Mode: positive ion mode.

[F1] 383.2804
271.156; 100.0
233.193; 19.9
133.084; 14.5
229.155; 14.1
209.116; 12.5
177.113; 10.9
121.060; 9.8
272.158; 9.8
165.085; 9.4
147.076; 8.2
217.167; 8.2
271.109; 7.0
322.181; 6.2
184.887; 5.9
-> Tentative composition C22H39O5+. This scan alone may not settle the call. RT 719 s.

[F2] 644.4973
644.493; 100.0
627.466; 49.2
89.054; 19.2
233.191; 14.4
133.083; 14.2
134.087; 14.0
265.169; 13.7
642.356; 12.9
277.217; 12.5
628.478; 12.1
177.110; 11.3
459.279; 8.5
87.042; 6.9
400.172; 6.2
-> Tentative composition C32H70NO11+. This scan alone may not settle the call. RT 505 s.

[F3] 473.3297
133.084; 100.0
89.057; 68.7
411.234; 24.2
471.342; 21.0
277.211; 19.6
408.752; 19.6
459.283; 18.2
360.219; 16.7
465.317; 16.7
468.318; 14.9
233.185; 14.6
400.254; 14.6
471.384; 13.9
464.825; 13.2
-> Tentative composition C29H45O5+. This scan alone may not settle the call. Some main peaks are unassigned, so the spectrum may be mixed. RT 855 s.

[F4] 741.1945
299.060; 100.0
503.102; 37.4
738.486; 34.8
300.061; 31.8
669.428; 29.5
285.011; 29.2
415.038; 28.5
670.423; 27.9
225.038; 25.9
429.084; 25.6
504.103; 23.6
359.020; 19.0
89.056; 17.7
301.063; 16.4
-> Likely siloxane background ion. This scan alone may not settle the call. Confidence 0.93. RT 764 s.

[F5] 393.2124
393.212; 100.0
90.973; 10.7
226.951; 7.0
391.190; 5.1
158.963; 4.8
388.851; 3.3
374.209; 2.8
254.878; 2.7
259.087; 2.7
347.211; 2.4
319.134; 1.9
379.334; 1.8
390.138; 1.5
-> Tentative composition C16H34NaO9+. This ion alone may not settle the call. RT 834 s.

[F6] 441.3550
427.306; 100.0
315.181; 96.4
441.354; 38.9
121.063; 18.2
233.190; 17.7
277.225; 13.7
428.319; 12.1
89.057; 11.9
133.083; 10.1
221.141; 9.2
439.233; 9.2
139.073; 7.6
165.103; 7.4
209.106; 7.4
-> The ion is C24H50NaO5+. This ion alone may not settle the call. Some main peaks are unassigned, so the spectrum may be mixed. RT 646 s.

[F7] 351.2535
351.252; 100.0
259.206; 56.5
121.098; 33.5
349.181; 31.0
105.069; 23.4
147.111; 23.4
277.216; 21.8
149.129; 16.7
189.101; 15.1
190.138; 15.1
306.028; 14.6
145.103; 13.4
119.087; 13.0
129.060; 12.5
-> Tentative composition C21H35O4+. Some main peaks are unassigned, so the spectrum may be mixed. RT 371 s.

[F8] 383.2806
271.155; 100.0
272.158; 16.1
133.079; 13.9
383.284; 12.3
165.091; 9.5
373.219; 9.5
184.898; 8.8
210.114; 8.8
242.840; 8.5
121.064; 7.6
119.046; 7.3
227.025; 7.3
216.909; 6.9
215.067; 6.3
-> Tentatively Triton X-45(n=4), CC(C)(C)CC(C)(C)c1ccc(OCCOCCOCCOCCO)cc1 (C22H38O5, [M+H]+). Class: Benzene and substituted derivatives. This scan alone may not settle the call. Confidence 0.61. RT 783 s.
Candidates for C22H38O5 [M+H]+, with the chance of each: Triton X-45(n=4), CC(C)(C)CC(C)(C)c1ccc(OCCOCCOCCOCCO)cc1 0.61; not listed 0.39
Peaks: 271.155: C14H23O5+ loss of C8H16; 165.091: C10H13O2+; 121.064: C8H9O+

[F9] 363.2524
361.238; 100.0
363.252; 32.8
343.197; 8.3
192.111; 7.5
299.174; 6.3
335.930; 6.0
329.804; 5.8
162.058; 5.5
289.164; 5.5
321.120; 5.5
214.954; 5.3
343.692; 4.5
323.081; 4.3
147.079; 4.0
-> Tentative composition C20H36NaO4+. This scan alone may not settle the call. RT 490 s.

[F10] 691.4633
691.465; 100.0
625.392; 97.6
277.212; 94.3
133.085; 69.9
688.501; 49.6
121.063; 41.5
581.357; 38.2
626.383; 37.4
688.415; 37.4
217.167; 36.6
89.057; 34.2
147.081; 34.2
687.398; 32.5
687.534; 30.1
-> Tentative composition C36H67O12+. This scan alone may not settle the call. Some main peaks are unassigned, so the spectrum may be mixed. RT 760 s.

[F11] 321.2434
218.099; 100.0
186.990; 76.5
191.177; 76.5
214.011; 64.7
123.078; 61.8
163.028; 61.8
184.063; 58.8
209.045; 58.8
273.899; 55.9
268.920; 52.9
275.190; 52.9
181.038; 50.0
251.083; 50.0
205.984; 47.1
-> The ion is C20H33O3+. This scan alone may not settle the call. RT 545 s.

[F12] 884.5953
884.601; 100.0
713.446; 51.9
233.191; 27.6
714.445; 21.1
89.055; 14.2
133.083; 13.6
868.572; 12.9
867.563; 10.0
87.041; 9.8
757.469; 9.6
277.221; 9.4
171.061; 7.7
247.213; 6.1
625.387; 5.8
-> Neutral losses: NH3 to 867.563. Formula: undetermined. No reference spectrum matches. RT 830 s.

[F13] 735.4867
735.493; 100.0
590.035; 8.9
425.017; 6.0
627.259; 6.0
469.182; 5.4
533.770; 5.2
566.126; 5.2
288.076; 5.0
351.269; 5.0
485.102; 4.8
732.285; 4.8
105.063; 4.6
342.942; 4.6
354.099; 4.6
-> Tentative composition C38H71O13+. This ion alone may not settle the call. RT 425 s.

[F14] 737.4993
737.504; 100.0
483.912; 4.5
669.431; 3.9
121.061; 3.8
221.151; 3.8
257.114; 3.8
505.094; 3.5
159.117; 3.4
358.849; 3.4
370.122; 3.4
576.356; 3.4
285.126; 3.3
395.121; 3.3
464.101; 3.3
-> Tentative composition C36H74NaO13+. This ion alone may not settle the call. RT 411 s.

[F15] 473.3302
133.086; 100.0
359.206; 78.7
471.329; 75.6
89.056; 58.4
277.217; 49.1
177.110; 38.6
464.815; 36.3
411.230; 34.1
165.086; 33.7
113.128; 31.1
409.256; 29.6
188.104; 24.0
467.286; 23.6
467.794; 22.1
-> Tentative composition C26H47O7+. What was isolated is the M+2 isotope of that ion. RT 715 s.

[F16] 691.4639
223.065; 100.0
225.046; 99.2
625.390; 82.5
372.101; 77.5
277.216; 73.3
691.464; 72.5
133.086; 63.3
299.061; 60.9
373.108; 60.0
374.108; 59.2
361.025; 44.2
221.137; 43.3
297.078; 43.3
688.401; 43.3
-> The ion is C36H67O12+. This ion alone may not settle the call. RT 783 s.

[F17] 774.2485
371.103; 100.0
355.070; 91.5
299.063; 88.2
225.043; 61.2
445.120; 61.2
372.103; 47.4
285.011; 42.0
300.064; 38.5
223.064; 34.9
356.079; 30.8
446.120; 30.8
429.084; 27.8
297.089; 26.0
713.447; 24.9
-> Likely siloxane background ion. Confidence 0.95. RT 724 s.

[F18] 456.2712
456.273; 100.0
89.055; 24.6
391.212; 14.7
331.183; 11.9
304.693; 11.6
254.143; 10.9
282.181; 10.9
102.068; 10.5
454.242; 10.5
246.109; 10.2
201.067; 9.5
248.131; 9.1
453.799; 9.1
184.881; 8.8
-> Formula: undetermined. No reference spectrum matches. RT 710 s.

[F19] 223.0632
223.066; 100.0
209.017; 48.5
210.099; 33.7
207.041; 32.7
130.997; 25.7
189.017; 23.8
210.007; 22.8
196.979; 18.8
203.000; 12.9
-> Likely siloxane background ion. This scan alone may not settle the call. Confidence 0.93. RT 478 s.

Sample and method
Species: Citrus sinensis
MS platform: maXis 4G
This injection: extract: ethanol (100%); material: leaf
Study: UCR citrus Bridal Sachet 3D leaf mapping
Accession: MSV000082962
